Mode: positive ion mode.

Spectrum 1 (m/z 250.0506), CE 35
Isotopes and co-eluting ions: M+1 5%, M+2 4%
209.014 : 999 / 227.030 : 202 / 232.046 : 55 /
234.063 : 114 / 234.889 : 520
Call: Reads as inorganic or metal-containing ion. A better scan would help confirm this. It comes off at 4.4 min.

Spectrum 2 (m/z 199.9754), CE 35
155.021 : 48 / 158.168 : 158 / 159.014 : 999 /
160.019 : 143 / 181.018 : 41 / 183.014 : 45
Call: Reads as inorganic or metal-containing ion. A better scan would help confirm this. The spectrum may be mixed. It comes off at 4.4 min.

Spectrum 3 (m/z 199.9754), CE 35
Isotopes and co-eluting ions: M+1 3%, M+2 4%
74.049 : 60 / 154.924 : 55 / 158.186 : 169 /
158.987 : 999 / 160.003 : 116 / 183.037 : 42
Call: Reads as inorganic or metal-containing ion. It comes off at 4.5 min.

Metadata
Listed for the study as a whole: Physcomitrium patens, blank sample
Mass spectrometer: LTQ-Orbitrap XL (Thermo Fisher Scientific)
This injection: tissue: gametophore; treatment: 18O treatment; strain: Gransden
Data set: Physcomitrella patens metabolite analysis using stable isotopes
